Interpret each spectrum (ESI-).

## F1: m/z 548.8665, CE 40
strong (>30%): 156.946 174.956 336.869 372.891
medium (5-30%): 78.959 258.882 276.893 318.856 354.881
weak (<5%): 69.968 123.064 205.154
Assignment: Reads as inorganic or metal-containing ion. (p = 0.80). Elutes at 824 s.

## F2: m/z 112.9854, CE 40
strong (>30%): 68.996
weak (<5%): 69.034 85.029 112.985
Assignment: [M-H]- of C2HF3O2; a weak lead is Trifluoroacetic acid, O=C(O)C(F)(F)F or something close to it. (p = 0.52) The spectrum may be mixed. Elutes at 824 s.
Ranked candidates for C2HF3O2 [M-H]-: Trifluoroacetic acid, O=C(O)C(F)(F)F, p=49% | none of these, p=51%
Peak formulas, by exact mass: 68.996 CF3- (loss of CO2) | 112.985 precursor

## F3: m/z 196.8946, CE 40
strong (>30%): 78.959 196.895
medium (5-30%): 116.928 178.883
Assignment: Reads as inorganic or metal-containing ion. (p = 0.80) The spectrum may be mixed. Elutes at 824 s.

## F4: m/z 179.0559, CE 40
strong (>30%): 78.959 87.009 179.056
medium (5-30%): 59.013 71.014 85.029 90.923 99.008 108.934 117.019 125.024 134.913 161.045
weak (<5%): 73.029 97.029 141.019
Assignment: Composition C6H11O6-; not identified further. Much of the strong signal is not assigned to this ion. Elutes at 824 s.

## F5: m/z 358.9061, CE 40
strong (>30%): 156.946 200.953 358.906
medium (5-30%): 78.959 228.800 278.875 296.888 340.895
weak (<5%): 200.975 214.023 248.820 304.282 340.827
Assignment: Reads as inorganic or metal-containing ion. (p = 0.80). Elutes at 824 s.

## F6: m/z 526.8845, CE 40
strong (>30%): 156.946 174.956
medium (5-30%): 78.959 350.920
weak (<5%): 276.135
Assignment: Reads as inorganic or metal-containing ion. (p = 0.80). Elutes at 825 s.

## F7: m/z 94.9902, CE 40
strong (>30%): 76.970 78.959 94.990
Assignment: Tentative composition CH4O3P-. The spectrum may be mixed. Elutes at 825 s.

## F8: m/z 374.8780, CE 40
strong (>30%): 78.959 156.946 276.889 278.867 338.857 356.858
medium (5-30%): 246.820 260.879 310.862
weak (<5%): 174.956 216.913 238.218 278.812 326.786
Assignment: Reads as inorganic or metal-containing ion. (p = 0.80) The spectrum may be mixed. Elutes at 825 s.

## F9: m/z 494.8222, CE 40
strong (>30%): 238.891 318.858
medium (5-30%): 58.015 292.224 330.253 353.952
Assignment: Reads as inorganic or metal-containing ion. (p = 0.65). Elutes at 825 s.

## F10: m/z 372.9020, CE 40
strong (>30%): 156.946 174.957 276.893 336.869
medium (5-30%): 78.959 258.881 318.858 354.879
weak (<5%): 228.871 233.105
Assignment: Reads as inorganic or metal-containing ion. (p = 0.80). Elutes at 826 s.

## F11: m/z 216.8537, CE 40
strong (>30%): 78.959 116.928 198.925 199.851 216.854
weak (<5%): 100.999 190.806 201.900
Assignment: Reads as inorganic or metal-containing ion. (p = 0.80) The spectrum may be mixed. Elutes at 826 s.

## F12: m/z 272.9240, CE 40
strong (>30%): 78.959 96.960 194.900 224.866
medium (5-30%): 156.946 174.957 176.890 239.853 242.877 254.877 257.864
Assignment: Reads as inorganic or metal-containing ion. (p = 0.80) The spectrum may be mixed. Elutes at 826 s.

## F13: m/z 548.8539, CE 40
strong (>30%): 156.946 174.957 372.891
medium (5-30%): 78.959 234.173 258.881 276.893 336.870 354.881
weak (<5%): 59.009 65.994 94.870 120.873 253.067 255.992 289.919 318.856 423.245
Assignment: Reads as inorganic or metal-containing ion. (p = 0.80) The spectrum may be mixed. Elutes at 826 s.

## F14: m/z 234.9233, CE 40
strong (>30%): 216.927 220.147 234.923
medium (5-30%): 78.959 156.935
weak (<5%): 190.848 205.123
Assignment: Reads as inorganic or metal-containing ion. (p = 0.80) The spectrum may be mixed. Elutes at 827 s.

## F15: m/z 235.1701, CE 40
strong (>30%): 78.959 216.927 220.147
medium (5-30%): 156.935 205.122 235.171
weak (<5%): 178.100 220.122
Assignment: Ion C15H23O2-, likely [M-H]- of C15H24O2; structure open. The spectrum may be mixed. Elutes at 827 s.

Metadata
MS platform: Thermo Q Exactive HF-X Orbitrap
Method: data-dependent MS/MS, negative mode
Run type: pooled QC
Sample: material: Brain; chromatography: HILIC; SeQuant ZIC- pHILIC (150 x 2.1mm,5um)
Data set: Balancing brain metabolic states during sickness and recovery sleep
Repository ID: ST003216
